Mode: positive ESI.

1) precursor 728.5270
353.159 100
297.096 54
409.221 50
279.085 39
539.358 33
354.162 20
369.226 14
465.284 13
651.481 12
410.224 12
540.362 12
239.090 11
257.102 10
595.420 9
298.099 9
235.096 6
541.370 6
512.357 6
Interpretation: Candidate ion formulas, none certain: C40H75NO8P+ 0.10. RT = 16.0 min

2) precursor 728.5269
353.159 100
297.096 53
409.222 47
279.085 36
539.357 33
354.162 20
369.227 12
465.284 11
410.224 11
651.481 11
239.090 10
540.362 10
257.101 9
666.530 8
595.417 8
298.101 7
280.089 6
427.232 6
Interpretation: Candidate ion formulas, none certain: C40H75NO8P+ 0.12. RT = 16.0 min

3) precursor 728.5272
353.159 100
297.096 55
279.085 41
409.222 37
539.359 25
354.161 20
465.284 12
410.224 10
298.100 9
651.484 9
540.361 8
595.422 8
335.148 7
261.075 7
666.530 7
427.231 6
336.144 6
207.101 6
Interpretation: Candidate ion formulas, none certain: C40H75NO8P+ 0.13. RT = 16.1 min

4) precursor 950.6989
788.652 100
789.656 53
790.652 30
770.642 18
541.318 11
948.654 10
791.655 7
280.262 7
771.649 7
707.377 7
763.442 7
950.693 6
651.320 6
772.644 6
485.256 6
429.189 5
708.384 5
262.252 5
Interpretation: Losses from the precursor: C6H10O5 to 788.652, C6H12O6 to 770.642. RT = 16.1 min

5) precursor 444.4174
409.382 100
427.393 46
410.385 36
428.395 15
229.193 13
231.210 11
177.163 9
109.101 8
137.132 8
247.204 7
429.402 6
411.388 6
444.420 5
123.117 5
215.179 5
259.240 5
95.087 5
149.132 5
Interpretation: C30H54NO+; most likely C30H50O as [M+NH4]+. No structure assigned. RT = 16.0 min.
Peak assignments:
  444.420 precursor
  427.393 C30H51O+ (loss of NH3)
  409.382 C30H49+ (loss of H2O + NH3)
  259.240 C19H31+ (loss of C11H23NO)
  247.204 C17H27O+ (loss of C13H27N)
  231.210 C17H27+
  229.193 C17H25+
  215.179 C16H23+
  177.163 C13H21+
  149.132 C11H17+
  137.132 C10H17+
  123.117 C9H15+
  109.101 C8H13+
  95.087 C7H11+

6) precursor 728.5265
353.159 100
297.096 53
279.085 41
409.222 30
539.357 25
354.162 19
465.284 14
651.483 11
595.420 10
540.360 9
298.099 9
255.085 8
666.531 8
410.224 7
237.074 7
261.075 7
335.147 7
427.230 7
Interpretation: Candidate ion formulas, none certain: C40H75NO8P+ 0.13. RT = 16.1 min

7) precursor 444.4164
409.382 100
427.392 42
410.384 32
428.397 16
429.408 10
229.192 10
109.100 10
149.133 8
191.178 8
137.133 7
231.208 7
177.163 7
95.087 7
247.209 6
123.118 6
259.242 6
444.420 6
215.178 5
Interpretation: C30H54NO+; most likely C30H50O as [M+NH4]+. No structure assigned. Likely class: Prenol lipids. RT = 16.0 min.
Peak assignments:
  444.420 precursor
  427.392 C30H51O+ (loss of NH3)
  409.382 C30H49+ (loss of H2O + NH3)
  259.242 C19H31+ (loss of C11H23NO)
  231.208 C17H27+
  229.192 C17H25+
  215.178 C16H23+
  191.178 C14H23+
  177.163 C13H21+
  149.133 C11H17+
  137.133 C10H17+
  123.118 C9H15+
  109.100 C8H13+
  95.087 C7H11+

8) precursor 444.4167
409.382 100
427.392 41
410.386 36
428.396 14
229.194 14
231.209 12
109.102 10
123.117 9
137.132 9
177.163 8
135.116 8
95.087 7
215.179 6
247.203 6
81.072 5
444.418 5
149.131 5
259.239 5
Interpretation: C30H54NO+; most likely C30H50O as [M+NH4]+. No structure assigned. RT = 16.0 min.
Peak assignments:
  444.418 precursor
  427.392 C30H51O+ (loss of NH3)
  409.382 C30H49+ (loss of H2O + NH3)
  259.239 C19H31+ (loss of C11H23NO)
  247.203 C17H27O+ (loss of C13H27N)
  231.209 C17H27+
  229.194 C17H25+
  215.179 C16H23+
  177.163 C13H21+
  149.131 C11H17+
  137.132 C10H17+
  135.116 C10H15+
  123.117 C9H15+
  109.102 C8H13+
  95.087 C7H11+

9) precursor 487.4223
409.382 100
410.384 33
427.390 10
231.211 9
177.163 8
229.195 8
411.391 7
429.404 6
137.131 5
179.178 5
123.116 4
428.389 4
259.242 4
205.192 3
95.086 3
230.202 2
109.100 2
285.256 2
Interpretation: Candidate ion formulas, none certain: C31H55N2O2+ 0.28. RT = 16.0 min

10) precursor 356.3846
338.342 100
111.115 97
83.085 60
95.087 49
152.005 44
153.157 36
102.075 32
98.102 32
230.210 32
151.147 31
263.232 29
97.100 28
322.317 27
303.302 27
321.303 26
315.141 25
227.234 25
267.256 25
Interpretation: Fragments with one fitting formula: 111.115 C8H15+, 97.100 C7H13+, 95.087 C7H11+, 83.085 C6H11+. RT = 16.0 min

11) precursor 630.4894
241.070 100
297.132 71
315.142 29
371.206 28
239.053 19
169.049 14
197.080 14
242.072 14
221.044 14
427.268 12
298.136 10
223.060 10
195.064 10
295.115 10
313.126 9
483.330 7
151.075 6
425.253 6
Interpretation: Ion formula probably C35H68NO8+. RT = 15.9 min.
Peak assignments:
  315.142 C15H23O7+
  313.126 C15H21O7+
  297.132 C15H21O6+
  295.115 C15H19O6+
  241.070 C11H13O6+
  239.053 C11H11O6+
  223.060 C11H11O5+
  221.044 C11H9O5+
  197.080 C10H13O4+
  195.064 C10H11O4+
  169.049 C8H9O4+
  151.075 C9H11O2+

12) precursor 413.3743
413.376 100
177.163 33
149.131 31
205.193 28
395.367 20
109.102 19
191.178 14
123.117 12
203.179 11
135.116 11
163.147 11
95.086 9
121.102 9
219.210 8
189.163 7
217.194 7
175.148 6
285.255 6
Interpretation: C29H49O+; most likely C29H48O as [M+H]+. No structure assigned. RT = 15.9 min.
Peak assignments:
  413.376 precursor
  395.367 C29H47+ (loss of H2O)
  285.255 C21H33+ (loss of C8H16O)
  219.210 C16H27+ (loss of C13H22O)
  217.194 C16H25+ (loss of C13H24O)
  205.193 C15H25+
  203.179 C15H23+
  191.178 C14H23+
  189.163 C14H21+
  177.163 C13H21+
  175.148 C13H19+
  163.147 C12H19+
  149.131 C11H17+
  135.116 C10H15+
  123.117 C9H15+
  121.102 C9H13+
  109.102 C8H13+
  95.086 C7H11+

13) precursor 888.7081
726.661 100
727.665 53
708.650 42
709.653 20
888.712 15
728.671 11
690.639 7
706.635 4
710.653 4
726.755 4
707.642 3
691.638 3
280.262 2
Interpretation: Losses from the precursor: C6H10O5 to 726.661, C6H12O6 to 708.650. RT = 15.9 min

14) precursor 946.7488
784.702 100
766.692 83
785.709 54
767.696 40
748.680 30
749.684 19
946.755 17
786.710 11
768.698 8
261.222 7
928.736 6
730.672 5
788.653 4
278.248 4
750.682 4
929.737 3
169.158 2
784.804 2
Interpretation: Losses from the precursor: C6H10O5 to 784.702, C6H12O6 to 766.692. RT = 15.9 min

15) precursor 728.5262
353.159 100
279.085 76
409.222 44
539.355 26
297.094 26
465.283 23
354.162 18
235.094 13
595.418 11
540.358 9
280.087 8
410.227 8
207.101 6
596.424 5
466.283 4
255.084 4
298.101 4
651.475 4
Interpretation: Candidate ion formulas, none certain: C40H75NO8P+ 0.23. RT = 15.9 min

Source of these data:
Source given for the study: eudicotyledons
Acquired on: Maxis II q-TOF
Preparation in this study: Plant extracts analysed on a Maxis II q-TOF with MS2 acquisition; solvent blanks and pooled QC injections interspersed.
Material: stem
Study: Various plant parts
Keywords: Euphorbia, LC-MS
MassIVE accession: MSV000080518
